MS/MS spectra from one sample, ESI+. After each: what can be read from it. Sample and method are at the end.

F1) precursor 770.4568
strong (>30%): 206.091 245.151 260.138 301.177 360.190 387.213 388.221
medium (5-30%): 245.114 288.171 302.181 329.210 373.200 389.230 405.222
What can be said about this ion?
Unknown. tR 8.6 min.

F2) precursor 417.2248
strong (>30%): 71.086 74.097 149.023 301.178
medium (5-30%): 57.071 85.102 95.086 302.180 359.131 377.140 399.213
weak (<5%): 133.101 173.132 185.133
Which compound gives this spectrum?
Ion formula probably C22H34NaO6+. This ion alone may not settle the call. (p = 0.78). tR 8.3 min.
Annotated peaks: 57.071 = C4H9+; 71.086 = C5H11+; 85.102 = C6H13+; 95.086 = C7H11+; 149.023 = C8H5O3+; 185.133 = C14H17+; 301.178 = C17H26NaO3+

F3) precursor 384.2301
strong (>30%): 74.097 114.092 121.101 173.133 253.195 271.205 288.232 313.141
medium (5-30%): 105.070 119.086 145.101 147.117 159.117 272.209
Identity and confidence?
Low-mass fragments fit 173.133 C13H17+, 159.117 C12H15+, 147.117 C11H15+, 145.101 C11H13+, 119.086 C9H11+, 114.092 C6H12NO+, 105.070 C8H9+, 74.097 C4H12N+. tR 8.4 min.

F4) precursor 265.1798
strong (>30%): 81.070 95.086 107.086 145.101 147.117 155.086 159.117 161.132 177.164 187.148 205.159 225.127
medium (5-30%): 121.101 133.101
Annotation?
Likely formula C16H24O3 ([M+H]+, ion C16H25O3+). (p = 0.85). tR 8.6 min.
Annotated peaks: 81.070 = C6H9+; 95.086 = C7H11+; 107.086 = C8H11+; 145.101 = C11H13+; 147.117 = C11H15+; 159.117 = C12H15+; 161.132 = C12H17+; 177.164 = C13H21+; 187.148 = C14H19+; 205.159 = C14H21O+

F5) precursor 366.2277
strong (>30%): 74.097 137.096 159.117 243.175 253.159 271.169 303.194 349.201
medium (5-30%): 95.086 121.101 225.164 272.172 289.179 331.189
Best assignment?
The ion is C20H32NO5+. (p = 1.00). tR 8.6 min.
Annotated peaks: 95.086 = C7H11+; 137.096 = C9H13O+; 159.117 = C12H15+; 225.164 = C17H21+; 243.175 = C17H23O+; 253.159 = C18H21O+

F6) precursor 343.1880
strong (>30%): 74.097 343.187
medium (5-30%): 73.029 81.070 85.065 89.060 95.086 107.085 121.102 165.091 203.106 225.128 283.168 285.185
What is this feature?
Ion formula probably C19H28NaO4+. (p = 0.58). tR 8.5 min.
Annotated peaks: 73.029 = C3H5O2+; 81.070 = C6H9+; 85.065 = C5H9O+; 95.086 = C7H11+; 107.085 = C8H11+; 165.091 = C10H13O2+; 225.128 = C16H17O+; 283.168 = C17H24NaO2+; 285.185 = C19H25O2+; 343.187 = C19H28NaO4+ (precursor)

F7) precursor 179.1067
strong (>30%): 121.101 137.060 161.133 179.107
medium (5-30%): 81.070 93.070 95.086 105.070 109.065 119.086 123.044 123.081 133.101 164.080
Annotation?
Likely formula C11H14O2 ([M+H]+, ion C11H15O2+). (p = 0.80). tR 8.7 min.
Annotated peaks: 81.070 = C6H9+; 93.070 = C7H9+; 95.086 = C7H11+; 105.070 = C8H9+; 109.065 = C7H9O+; 119.086 = C9H11+; 123.044 = C7H7O2+; 123.081 = C8H11O+; 137.060 = C8H9O2+; 179.107 = C11H15O2+ (precursor)

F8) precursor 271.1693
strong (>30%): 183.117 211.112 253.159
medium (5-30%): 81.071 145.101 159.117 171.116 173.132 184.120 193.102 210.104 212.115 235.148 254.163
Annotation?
Likely formula C18H22O2 ([M+H]+, ion C18H23O2+). (p = 0.72). tR 8.4 min.
Annotated peaks: 81.071 = C6H9+; 145.101 = C11H13+; 159.117 = C12H15+; 171.116 = C13H15+; 173.132 = C13H17+; 183.117 = C14H15+; 193.102 = C15H13+; 210.104 = C15H14O+•; 211.112 = C15H15O+; 253.159 = C18H21O+

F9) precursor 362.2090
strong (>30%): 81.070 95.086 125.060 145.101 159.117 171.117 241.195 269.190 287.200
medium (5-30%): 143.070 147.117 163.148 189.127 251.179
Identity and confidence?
Low-mass fragments fit 171.117 C13H15+, 163.148 C12H19+, 159.117 C12H15+, 147.117 C11H15+, 145.101 C11H13+, 143.070 C7H11O3+, 125.060 C7H9O2+, 95.086 C7H11+, 81.070 C6H9+. tR 8.6 min.

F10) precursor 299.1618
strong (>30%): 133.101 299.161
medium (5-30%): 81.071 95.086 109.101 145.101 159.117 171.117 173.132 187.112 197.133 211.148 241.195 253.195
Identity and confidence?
Low-mass fragments fit 173.132 C13H17+, 171.117 C13H15+, 145.101 C11H13+, 109.101 C8H13+, 95.086 C7H11+. tR 8.8 min.

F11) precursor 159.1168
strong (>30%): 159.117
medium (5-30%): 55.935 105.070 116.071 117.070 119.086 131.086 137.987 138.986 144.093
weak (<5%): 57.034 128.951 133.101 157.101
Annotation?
The ion is C12H15+. tR 8.3 min.

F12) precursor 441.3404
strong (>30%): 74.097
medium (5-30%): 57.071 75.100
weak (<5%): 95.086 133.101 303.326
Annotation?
The ion is C25H46NO5+. The selected precursor is its M+1 isotope peak. (p = 0.92). tR 8.4 min.

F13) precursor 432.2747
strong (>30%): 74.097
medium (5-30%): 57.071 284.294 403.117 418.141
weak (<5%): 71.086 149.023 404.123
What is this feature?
Low-mass fragments fit 74.097 C4H12N+. Ranked ion formulas (unconfirmed): C25H38NO5+ (41% of fragment height). tR 8.4 min.

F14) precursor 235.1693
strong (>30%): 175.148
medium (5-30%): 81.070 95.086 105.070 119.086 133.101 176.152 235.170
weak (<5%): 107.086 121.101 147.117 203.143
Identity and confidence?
Likely formula C15H22O2 ([M+H]+, ion C15H23O2+). (p = 0.84). tR 8.7 min.
Chance of each structure: 0.05 COC(=O)C1CCC=C2C1CC1CC2C1(C)C as [M+H]+; 0.05 C=C1C(O)CCC2C1(C)CCCC2(C)C(=O)OC as [M+H-H2O]+; 0.04 C=CC1=CCCC2C1CCCC2(C)C(=O)OC as [M+H]+; 0.04 COC(=O)C1C(C)C(C)=CC2CC(C)=CCC21 as [M+H]+; 0.03 COC(=O)C1C2CCC=C2C2CC(C)(C)CC21 as [M+H]+; 0.79 not listed
Annotated peaks: 81.070 = C6H9+; 95.086 = C7H11+; 105.070 = C8H9+; 119.086 = C9H11+; 147.117 = C11H15+; 175.148 = C13H19+; 203.143 = C14H19O+; 235.170 = C15H23O2+ (precursor)

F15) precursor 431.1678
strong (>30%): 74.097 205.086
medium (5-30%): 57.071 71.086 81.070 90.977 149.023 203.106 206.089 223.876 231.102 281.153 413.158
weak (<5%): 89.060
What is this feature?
Ion formula probably C21H28NaO8+. (p = 0.60). tR 8.5 min.
Annotated peaks: 57.071 = C4H9+; 71.086 = C5H11+; 81.070 = C6H9+; 89.060 = C4H9O2+; 149.023 = C8H5O3+; 203.106 = C13H15O2+; 205.086 = C12H13O3+; 231.102 = C14H15O3+; 281.153 = C19H21O2+; 413.158 = C21H26NaO7+

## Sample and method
Source given for the study: environmental samples
MS platform: Q Exactive HF
Preparation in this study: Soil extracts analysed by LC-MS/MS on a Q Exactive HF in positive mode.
Setting: forest
Material: forest soil
Method: positive mode LC-MS/MS, Q Exactive HF
Title: Tuebingen Forest Soil Meta-Metabolome
